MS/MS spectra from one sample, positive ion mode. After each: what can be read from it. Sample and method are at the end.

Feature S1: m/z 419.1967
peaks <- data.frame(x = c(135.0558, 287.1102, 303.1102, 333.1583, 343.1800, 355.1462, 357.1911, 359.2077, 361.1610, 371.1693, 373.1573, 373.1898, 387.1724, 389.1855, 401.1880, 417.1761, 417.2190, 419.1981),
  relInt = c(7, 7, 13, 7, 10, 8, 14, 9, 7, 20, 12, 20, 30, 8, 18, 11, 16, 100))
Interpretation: Neutral losses: CH2O to 389.1855, CH2O2 to 373.1898. tR 2.6 min.

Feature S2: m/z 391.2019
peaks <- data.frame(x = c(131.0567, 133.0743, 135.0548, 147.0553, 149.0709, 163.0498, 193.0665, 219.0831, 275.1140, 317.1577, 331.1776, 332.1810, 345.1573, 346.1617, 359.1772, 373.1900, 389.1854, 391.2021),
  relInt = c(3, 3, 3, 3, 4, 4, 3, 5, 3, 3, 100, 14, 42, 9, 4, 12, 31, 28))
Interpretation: Ion formula probably C24H27N2O3+. A better scan would help confirm this. tR 2.2 min.

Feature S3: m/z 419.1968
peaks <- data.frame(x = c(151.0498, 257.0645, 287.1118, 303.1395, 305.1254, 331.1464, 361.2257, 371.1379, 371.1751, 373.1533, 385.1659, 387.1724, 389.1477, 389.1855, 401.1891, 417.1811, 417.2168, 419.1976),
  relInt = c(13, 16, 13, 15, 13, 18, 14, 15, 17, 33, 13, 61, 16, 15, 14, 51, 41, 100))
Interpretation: Ion formula probably C25H27N2O4+. tR 1.6 min.

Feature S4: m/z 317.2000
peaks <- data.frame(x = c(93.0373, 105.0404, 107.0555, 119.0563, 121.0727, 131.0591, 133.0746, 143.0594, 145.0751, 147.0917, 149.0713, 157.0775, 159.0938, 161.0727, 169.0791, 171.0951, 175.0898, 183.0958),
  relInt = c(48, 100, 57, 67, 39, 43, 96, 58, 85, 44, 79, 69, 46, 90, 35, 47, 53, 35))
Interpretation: By mass alone: 147.0917 C9H11N2+. tR 2.0 min.

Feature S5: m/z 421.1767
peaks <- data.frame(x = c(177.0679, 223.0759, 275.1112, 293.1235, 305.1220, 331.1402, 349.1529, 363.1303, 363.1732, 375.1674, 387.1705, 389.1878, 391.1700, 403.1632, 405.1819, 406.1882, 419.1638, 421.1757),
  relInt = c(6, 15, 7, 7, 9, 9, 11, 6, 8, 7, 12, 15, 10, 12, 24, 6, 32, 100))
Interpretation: Likely formula C24H24N2O5 ([M+H]+, ion C24H25N2O5+). tR 0.3 min.

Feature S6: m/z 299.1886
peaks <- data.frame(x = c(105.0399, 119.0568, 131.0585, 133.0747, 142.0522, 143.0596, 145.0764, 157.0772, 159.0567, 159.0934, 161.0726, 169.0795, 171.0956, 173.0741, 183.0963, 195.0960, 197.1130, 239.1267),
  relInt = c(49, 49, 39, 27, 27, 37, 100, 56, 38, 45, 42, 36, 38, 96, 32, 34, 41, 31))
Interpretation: By mass alone: 145.0764 C9H9N2+. tR 0.9 min.

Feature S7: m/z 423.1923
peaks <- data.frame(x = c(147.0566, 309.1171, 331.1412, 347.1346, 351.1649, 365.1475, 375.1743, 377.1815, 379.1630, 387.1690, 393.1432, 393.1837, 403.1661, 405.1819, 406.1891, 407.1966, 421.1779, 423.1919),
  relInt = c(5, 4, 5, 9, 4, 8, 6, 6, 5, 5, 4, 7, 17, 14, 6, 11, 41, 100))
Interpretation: Ion formula probably C24H27N2O5+. tR 0.3 min.

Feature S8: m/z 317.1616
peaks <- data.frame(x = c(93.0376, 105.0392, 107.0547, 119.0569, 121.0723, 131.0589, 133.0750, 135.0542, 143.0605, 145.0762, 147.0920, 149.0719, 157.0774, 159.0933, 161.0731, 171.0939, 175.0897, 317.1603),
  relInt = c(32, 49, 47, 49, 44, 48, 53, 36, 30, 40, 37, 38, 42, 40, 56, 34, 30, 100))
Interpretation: By mass alone: 147.0920 C9H11N2+, 145.0762 C9H9N2+, 143.0605 C9H7N2+. tR 2.8 min.

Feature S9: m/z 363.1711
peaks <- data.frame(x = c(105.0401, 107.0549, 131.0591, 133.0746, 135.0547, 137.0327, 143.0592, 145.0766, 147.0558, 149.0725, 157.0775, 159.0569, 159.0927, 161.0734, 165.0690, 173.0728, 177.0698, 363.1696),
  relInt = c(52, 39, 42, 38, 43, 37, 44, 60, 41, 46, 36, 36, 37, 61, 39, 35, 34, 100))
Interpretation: Ion formula probably C22H23N2O3+. This ion alone may not settle the call. Much of the strong signal is not assigned to this ion. tR 0.6 min.

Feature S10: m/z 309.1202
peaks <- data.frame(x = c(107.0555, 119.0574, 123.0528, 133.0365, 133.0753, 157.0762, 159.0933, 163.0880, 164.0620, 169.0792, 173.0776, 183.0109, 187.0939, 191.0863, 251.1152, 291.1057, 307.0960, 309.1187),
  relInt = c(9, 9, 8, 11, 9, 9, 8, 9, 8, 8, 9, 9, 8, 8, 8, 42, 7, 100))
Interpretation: By mass alone: 157.0762 C10H9N2+. tR 0.3 min.

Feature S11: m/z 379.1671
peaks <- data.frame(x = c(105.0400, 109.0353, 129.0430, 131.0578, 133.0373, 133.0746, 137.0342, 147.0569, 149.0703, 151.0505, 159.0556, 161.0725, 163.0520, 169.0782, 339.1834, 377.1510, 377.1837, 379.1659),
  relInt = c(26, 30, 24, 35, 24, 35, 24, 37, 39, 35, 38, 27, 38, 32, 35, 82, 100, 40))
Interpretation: By mass alone: 137.0342 C6H5N2O2+. tR 0.6 min.

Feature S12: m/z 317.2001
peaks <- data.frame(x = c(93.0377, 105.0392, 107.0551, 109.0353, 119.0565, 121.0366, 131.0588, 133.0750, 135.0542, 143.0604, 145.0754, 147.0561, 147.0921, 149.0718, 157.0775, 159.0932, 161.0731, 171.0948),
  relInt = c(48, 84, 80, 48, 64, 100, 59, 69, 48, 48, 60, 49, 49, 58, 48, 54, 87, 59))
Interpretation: By mass alone: 147.0921 C9H11N2+, 143.0604 C9H7N2+. tR 3.2 min.

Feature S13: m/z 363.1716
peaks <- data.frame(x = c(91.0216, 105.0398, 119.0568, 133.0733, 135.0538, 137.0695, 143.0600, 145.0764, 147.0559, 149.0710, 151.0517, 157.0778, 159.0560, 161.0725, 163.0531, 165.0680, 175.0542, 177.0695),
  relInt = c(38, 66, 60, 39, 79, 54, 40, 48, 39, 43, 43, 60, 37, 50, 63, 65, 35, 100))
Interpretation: By mass alone: 145.0764 C9H9N2+, 143.0600 C9H7N2+. tR 1.7 min.

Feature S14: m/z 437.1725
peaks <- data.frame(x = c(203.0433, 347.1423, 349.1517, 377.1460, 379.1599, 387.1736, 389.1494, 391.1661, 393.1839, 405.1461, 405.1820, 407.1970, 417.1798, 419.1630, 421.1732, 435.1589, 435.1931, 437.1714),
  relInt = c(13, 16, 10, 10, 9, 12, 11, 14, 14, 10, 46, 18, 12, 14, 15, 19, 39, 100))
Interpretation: Neutral losses: CH4O to 405.1461, CH2O2 to 391.1661. tR 0.4 min.

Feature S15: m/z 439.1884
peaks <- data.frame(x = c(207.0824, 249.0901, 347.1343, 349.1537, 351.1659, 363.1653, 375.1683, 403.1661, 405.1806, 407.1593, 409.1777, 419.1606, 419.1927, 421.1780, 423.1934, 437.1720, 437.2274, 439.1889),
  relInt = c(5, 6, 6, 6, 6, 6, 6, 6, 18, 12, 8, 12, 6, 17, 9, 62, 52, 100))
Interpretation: Ion formula probably C24H27N2O6+. This ion alone may not settle the call. tR 0.3 min.

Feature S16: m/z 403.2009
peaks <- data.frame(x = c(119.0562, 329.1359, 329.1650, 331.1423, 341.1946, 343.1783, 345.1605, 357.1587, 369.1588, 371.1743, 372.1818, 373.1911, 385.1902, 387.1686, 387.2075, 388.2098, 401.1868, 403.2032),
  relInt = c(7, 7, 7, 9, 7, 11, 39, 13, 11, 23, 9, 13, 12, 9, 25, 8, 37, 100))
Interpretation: Neutral losses: H2O to 385.1902, CH4O to 371.1743, C2H6O to 357.1587, C2H4O2 to 343.1783. tR 2.6 min.

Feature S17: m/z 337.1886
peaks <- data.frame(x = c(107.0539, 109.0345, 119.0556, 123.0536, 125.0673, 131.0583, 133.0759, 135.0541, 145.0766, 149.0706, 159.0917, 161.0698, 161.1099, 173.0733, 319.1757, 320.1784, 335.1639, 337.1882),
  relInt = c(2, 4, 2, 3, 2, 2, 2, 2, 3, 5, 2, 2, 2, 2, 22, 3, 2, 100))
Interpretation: By mass alone: 159.0917 C10H11N2+, 133.0759 C8H9N2+. tR 1.0 min.

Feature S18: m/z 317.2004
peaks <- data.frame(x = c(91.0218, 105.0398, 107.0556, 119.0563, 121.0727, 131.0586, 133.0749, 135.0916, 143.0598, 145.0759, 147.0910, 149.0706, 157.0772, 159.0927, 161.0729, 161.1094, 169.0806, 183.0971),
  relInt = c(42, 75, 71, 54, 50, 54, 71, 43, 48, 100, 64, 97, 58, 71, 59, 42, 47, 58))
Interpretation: By mass alone: 145.0759 C9H9N2+, 135.0916 C8H11N2+. tR 0.9 min.

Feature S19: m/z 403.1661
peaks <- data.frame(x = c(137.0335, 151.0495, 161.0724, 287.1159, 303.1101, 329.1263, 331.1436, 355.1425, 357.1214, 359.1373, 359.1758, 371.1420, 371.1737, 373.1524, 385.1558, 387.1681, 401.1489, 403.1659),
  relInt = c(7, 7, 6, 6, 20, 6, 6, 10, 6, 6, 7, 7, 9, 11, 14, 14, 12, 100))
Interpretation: Neutral losses: H2O to 385.1558, CO2 to 359.1758. tR 0.6 min.

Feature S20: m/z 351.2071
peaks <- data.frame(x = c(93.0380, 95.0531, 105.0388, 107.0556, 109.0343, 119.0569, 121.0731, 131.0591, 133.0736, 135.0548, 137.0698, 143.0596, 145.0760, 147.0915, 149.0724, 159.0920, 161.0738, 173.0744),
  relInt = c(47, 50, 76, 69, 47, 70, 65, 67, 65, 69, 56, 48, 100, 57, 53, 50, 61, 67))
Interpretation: By mass alone: 159.0920 C10H11N2+, 147.0915 C9H11N2+, 145.0760 C9H9N2+, 135.0548 C7H7N2O+. tR 3.1 min.

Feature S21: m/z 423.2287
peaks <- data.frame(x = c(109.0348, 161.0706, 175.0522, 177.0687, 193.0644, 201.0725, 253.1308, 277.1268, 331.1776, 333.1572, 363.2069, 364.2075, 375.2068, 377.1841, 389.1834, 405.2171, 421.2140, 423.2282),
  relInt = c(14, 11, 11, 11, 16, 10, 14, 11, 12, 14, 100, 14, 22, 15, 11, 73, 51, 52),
  label = c(NA, NA, NA, NA, "C14H9O+", NA, "C13H19NO4+•", NA, "C19H25NO4+•", NA, "C23H27N2O2+ (loss of C2H4O2)", NA, "C24H27N2O2+ (loss of CH4O2)", NA, NA, "C25H29N2O3+ (loss of H2O)", NA, "precursor"))
Interpretation: Likely formula C25H30N2O4 ([M+H]+, ion C25H31N2O4+). (p = 0.75). tR 2.6 min.

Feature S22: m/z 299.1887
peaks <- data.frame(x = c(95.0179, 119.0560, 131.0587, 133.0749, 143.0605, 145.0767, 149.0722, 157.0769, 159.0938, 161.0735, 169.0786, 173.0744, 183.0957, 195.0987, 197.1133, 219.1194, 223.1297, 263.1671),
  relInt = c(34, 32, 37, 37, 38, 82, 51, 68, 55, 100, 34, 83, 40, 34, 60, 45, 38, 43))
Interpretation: Neutral losses: 2 H2O to 263.1671. By mass alone: 143.0605 C9H7N2+. tR 2.3 min.

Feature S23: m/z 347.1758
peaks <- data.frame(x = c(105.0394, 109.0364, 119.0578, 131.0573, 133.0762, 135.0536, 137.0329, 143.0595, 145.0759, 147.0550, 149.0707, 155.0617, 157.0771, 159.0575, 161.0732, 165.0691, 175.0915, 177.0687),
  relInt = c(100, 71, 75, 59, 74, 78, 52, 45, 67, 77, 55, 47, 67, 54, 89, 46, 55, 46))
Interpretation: By mass alone: 145.0759 C9H9N2+, 133.0762 C8H9N2+. tR 0.9 min.

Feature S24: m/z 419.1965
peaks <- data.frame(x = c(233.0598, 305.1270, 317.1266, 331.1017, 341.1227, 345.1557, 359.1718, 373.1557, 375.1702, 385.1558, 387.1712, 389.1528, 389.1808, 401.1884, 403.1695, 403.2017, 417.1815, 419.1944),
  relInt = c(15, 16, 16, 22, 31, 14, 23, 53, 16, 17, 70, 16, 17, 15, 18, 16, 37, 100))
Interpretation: Ion formula probably C25H27N2O4+. A better scan would help confirm this. tR 1.0 min.

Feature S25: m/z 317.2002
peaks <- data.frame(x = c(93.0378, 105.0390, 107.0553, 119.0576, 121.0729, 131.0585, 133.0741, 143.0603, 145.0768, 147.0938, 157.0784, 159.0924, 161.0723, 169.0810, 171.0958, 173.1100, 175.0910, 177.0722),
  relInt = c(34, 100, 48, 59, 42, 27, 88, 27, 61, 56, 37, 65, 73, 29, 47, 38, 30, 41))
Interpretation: By mass alone: 143.0603 C9H7N2+. tR 0.1 min.

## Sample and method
MS platform: maXis
Run type: standard
Title: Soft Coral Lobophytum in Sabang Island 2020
Tags: Soft Coral, Diterpene, Cembranoids
